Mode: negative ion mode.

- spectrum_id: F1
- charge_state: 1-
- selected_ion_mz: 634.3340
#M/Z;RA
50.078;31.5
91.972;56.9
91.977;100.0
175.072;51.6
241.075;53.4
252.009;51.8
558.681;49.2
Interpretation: The ion is C28H54NNaO11P-. Another ion of the same compound would help confirm this. Much of the strong signal is not assigned to this ion. Retention time: 3.4 min. Energy setting: 27.5.

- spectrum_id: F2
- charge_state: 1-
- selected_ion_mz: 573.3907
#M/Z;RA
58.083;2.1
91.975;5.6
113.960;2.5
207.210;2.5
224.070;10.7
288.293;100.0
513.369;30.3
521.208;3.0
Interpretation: Formula candidates: C33H53N2O6- 0.32. Neutral losses: C2H4O2 to 513.369. Retention time: 3.5 min. Energy setting: 27.5.

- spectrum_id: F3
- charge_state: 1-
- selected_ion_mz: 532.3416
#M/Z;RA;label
69.092;3.1;
91.976;11.4;
103.941;3.5;
108.916;3.9;
132.977;3.5;
182.155;4.6;C11H20NO-
186.801;3.6;
222.878;3.7;
224.070;10.0;C7H15NO5P-
269.816;3.5;
307.264;100.0;C20H35O2-
532.345;5.9;C27H51NO7P- precursor
Interpretation: Likely formula C27H52NO7P ([M-H]-, ion C27H51NO7P-). Class: Glycerophospholipids. Estimated probability 0.82. Retention time: 3.5 min. Energy setting: 27.5.
Possible structures for C27H52NO7P [M-H]- (probability): CCCCCC=CCC=CCCCCCCCCCC(=O)OCC(O)COP(=O)(O)OCCN(C)C (in silico): 20%; not listed: 80%

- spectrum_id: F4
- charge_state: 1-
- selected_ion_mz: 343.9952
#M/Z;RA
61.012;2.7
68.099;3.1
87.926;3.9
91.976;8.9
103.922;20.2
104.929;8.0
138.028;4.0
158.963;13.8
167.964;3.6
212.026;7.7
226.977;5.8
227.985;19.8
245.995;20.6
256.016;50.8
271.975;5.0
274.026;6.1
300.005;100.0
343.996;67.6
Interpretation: Neutral losses: CO2 to 300.005. Retention time: 3.6 min. Energy setting: 27.5.

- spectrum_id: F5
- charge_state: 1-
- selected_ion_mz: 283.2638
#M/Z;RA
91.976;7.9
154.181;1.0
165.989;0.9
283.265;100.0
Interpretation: The ion is C18H35O2-. Retention time: 4.0 min. Energy setting: 27.5.

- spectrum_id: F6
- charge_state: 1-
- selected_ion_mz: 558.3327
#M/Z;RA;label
71.033;4.8;
91.974;10.2;
187.150;5.8;C14H19-
190.039;5.3;
224.070;12.0;
283.264;100.0;C18H35O2-
508.344;33.4;
Interpretation: Likely the lipid LPC 18:0 (C26H54NO7P, [M+Cl]-). Estimated probability 0.85. Retention time: 4.0 min. Energy setting: 27.5.

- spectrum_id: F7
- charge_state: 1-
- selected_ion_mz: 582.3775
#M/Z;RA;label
52.923;3.5;
59.014;8.0;C2H3O2-
91.972;6.6;
91.978;6.6;
224.071;5.4;C7H15NO5P-
283.265;100.0;C18H35O2-
346.203;3.5;
508.342;22.5;C25H51NO7P-
527.212;3.6;
Interpretation: Likely the lipid LPC 18:0 (C26H54NO7P, [M+CH3COO]-). Estimated probability 0.76. Retention time: 4.0 min. Energy setting: 27.5.

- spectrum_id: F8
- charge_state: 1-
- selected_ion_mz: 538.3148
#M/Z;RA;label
91.976;1.3;
152.997;6.3;C3H6O5P-
222.019;2.8;
254.044;4.5;C7H13NO7P-
283.265;100.0;C18H35O2-
506.290;3.8;
538.316;10.1;C25H49NO9P- precursor
Interpretation: Likely formula C25H50NO9P ([M-H]-, ion C25H49NO9P-). Class: Glycerophospholipids. Estimated probability 0.93. Retention time: 4.1 min. Energy setting: 27.5.
Possible structures for C25H50NO9P [M-H]- (probability): CCCCCCCCCCCCCCCCCC(=O)OCC(O)COP(=O)(O)OCC(N)C(=O)OC: 22%; CCCCCCCCCCCCCCCCCC(=O)OCC(COP(=O)(O)OCC(N)C(=O)O)OC: 5%; not listed: 73%

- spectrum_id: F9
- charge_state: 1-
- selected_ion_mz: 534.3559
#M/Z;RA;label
51.032;2.6;
74.103;3.3;
91.977;5.0;
104.007;3.5;
224.071;10.3;C7H15NO5P-
309.280;100.0;C20H37O2-
387.701;4.1;
397.425;3.5;
534.359;7.5;C27H53NO7P- precursor
Interpretation: Likely formula C27H54NO7P ([M-H]-, ion C27H53NO7P-). Estimated probability 0.82. Retention time: 4.1 min. Energy setting: 27.5.
Possible structures for C27H54NO7P [M-H]- (probability): CCCCCCCCC=CCCCCCCCCCC(=O)OCC(O)COP(=O)(O)OCCN(C)C (in silico): 13%; CC(=CC(=O)OCC(O)COP(=O)(O)OCCN(C)C)CCCC(C)CCCC(C)CCCC(C)C (in silico): 4%; not listed: 83%

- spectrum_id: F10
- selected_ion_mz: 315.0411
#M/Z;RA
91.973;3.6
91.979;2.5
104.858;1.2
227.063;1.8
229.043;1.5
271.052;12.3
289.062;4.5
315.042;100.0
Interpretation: Neutral losses: CO2 to 271.052, C3H2O3 to 229.043. Retention time: 4.1 min. Energy setting: 27.5.

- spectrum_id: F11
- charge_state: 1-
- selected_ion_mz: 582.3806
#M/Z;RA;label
65.072;2.1;
71.068;2.0;
91.974;7.3;
224.069;10.0;C7H15NO5P-
297.280;100.0;C19H37O2-
297.315;3.8;
384.950;2.7;
522.356;38.2;C26H53NO7P-
534.037;2.6;
Interpretation: Likely the lipid LPC 19:0 (C27H56NO7P, [M+HCOO]-). Estimated probability 0.72. Retention time: 4.4 min. Energy setting: 27.5.

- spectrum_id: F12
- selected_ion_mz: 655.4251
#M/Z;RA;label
59.014;72.2;C2H3O2-
63.981;8.7;
91.976;36.7;
166.894;10.5;
205.161;22.5;C14H21O-
277.181;100.0;C17H25O3-
288.905;11.4;
347.223;54.8;C21H31O4-
395.243;15.9;C22H35O6-
437.255;78.1;C24H37O7-
486.920;10.7;
Interpretation: Tentatively CC(C)(C)c1cc(CCC(=O)OCC(CO)(CO)COC(=O)CCc2cc(C(C)(C)C)c(O)c(C(C)(C)C)c2)cc(C(C)(C)C)c1O or a related isomer (C39H60O8, [M-H]-). Class: Benzene and substituted derivatives. Estimated probability 0.53. Retention time: 4.7 min. Energy setting: 27.5.
Possible structures for C39H60O8 [M-H]- (probability): CC(C)(C)c1cc(CCC(=O)OCC(CO)(CO)COC(=O)CCc2cc(C(C)(C)C)c(O)c(C(C)(C)C)c2)cc(C(C)(C)C)c1O: 42%; not listed: 58%

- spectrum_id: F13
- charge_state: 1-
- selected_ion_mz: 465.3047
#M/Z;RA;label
51.703;4.8;
91.974;0.6;
96.961;17.8;HO4S-
465.305;100.0;C27H45O4S- precursor
Interpretation: Likely cholesterol sulfate, CC(C)CCCC(C)C1CCC2C3CC=C4CC(OS(=O)(=O)O)CCC4(C)C3CCC12C or a close isomer (C27H46O4S, [M-H]-). Class: Steroids and steroid derivatives. Estimated probability 0.79. Retention time: 5.0 min. Energy setting: 27.5.
Possible structures for C27H46O4S [M-H]- (probability): cholesterol sulfate, CC(C)CCCC(C)C1CCC2C3CC=C4CC(OS(=O)(=O)O)CCC4(C)C3CCC12C: 41%; CC(CCC(C)(C)C)C1CCC2C3CC=C4CC(OS(=O)(=O)O)CCC4(C)C3CCC12C: 5%; not listed: 54%

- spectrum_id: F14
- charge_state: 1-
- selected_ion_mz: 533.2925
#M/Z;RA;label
91.974;1.4;
96.961;6.3;HO4S-
465.305;100.0;
Interpretation: Likely cholesterol sulfate, CC(C)CCCC(C)C1CCC2C3CC=C4CC(OS(=O)(=O)O)CCC4(C)C3CCC12C or a close isomer (C27H46O4S, [M-H+HCOONa]-). Class: Steroids and steroid derivatives. Another ion of the same compound would help confirm this. Estimated probability 0.73. Retention time: 5.1 min. Energy setting: 27.5.

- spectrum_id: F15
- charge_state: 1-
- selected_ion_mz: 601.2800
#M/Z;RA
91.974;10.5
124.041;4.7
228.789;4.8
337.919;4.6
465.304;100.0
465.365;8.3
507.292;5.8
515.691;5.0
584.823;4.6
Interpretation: Formula candidates: C28H45N2O10S- 0.08. Retention time: 5.1 min. Energy setting: 27.5.

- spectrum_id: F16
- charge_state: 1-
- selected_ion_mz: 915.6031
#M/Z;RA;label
79.946;14.2;
91.972;39.3;
91.978;28.5;
130.014;14.5;
172.221;16.4;
205.161;31.7;C14H21O-
277.182;100.0;C17H25O3-
374.457;17.2;
389.235;50.8;C23H33O5-
424.660;15.8;
479.263;25.1;C33H35O3-
607.400;85.4;C38H55O6-
697.431;59.4;C41H61O9-
915.599;30.6;C56H83O10- precursor
Interpretation: Tentatively CC(C)(C)c1cc(CCC(=O)OCC(CO)(COC(=O)CCc2cc(C(C)(C)C)c(O)c(C(C)(C)C)c2)COC(=O)CCc2cc(C(C)(C)C)c(O)c(C(C)(C)C)c2)cc(C(C)(C)C)c1O or a related isomer (C56H84O10, [M-H]-). Class: Benzene and substituted derivatives. Estimated probability 0.52. Retention time: 5.3 min. Energy setting: 27.5.
Possible structures for C56H84O10 [M-H]- (probability): CC(C)(C)c1cc(CCC(=O)OCC(CO)(COC(=O)CCc2cc(C(C)(C)C)c(O)c(C(C)(C)C)c2)COC(=O)CCc2cc(C(C)(C)C)c(O)c(C(C)(C)C)c2)cc(C(C)(C)C)c1O: 42%; not listed: 58%

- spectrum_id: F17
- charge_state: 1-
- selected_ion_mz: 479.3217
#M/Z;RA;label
91.976;6.1;
96.961;12.2;HO4S-
436.912;2.5;
479.321;100.0;C28H47O4S- precursor
Interpretation: Tentatively CC(C)C(C)CCC(C)C1CCC2C3CC=C4CC(OS(=O)(=O)O)CCC4(C)C3CCC12C or a related isomer (C28H48O4S, [M-H]-). Estimated probability 0.53. Retention time: 5.4 min. Energy setting: 27.5.
Possible structures for C28H48O4S [M-H]- (probability): CC(C)C(C)CCC(C)C1CCC2C3CC=C4CC(OS(=O)(=O)O)CCC4(C)C3CCC12C: 23%; CC1CCC2(C)C(=CCC3C2CCC2(C)C(C(C)CCC(OS(=O)(=O)O)C(C)C)CCC32)C1: 4%; not listed: 73%

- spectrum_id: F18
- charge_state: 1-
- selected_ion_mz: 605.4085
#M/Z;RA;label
59.014;28.4;C2H3O2-
75.009;19.5;C2H3O3-
85.030;36.4;C4H5O2-
85.882;11.8;
91.976;40.5;
113.026;100.0;
117.022;12.3;
135.011;10.0;
163.078;31.5;
175.026;18.4;C6H7O6-
190.952;10.3;
357.194;10.8;C18H29O7-
403.358;11.6;C27H47O2-
429.375;25.0;C29H49O2-
605.409;64.5;C35H57O8- precursor
Interpretation: Likely formula C35H58O8 ([M-H]-, ion C35H57O8-). Estimated probability 0.84. Retention time: 5.7 min. Energy setting: 27.5.
Possible structures for C35H58O8 [M-H]- (probability): Cc1c(C)c2c(c(C)c1OC1OC(C(=O)O)C(O)C(O)C1O)CCC(C)(CCCC(C)CCCC(C)CCCC(C)C)O2 (in silico): 17%; not listed: 83%

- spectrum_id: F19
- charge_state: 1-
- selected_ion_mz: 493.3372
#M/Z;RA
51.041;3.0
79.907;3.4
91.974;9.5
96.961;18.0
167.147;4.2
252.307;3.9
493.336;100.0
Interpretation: Tentatively beta-Sitosteryl sulfate, CCC(CCC(C)C1CCC2C3CC=C4CC(OS(=O)(=O)O)CCC4(C)C3CCC12C)C(C)C or a related isomer (C29H50O4S, [M-H]-). Retention time: 5.7 min. Energy setting: 27.5.

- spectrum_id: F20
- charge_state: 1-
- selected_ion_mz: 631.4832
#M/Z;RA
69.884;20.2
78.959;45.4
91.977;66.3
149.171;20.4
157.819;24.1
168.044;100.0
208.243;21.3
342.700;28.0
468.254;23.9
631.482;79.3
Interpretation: Ion formula probably C34H68N2O6P-. This scan alone may not settle the call. Retention time: 5.8 min. Energy setting: 27.5.

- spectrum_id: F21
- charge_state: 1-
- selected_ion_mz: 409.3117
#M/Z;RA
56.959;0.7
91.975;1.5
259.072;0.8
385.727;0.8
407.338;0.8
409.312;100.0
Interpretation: Ion formula probably C28H41O2-. Possibly formed in the source. Retention time: 5.8 min. Energy setting: 27.5.

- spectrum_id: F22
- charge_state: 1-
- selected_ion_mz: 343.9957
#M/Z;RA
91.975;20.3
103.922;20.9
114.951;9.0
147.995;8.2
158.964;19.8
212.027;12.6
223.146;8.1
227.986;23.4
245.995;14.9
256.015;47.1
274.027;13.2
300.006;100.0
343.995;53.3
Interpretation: Neutral losses: CO2 to 300.006. Retention time: 6.1 min. Energy setting: 27.5.

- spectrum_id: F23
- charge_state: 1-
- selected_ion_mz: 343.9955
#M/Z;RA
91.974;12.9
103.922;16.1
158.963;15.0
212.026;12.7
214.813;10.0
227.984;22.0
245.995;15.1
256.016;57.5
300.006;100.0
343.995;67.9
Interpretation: Formula candidates: C7H11N3O9PS- 0.09. Neutral losses: CO2 to 300.006. Retention time: 6.5 min. Energy setting: 27.5.

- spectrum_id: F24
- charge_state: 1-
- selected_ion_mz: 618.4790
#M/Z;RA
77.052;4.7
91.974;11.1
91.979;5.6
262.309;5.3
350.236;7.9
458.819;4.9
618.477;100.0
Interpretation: Ion formula probably C34H68NO6S-. This scan alone may not settle the call. Retention time: 6.7 min. Energy setting: 27.5.

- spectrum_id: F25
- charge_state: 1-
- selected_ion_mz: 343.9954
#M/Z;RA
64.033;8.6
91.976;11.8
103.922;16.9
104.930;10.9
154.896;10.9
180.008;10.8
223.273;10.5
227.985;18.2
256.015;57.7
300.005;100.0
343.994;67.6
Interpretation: Formula candidates: C8H12NO10P2- 0.11. Retention time: 6.8 min. Energy setting: 27.5.

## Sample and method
Acquired on: Thermo Q Exactive Orbitrap
Run type: pooled QC
Sample: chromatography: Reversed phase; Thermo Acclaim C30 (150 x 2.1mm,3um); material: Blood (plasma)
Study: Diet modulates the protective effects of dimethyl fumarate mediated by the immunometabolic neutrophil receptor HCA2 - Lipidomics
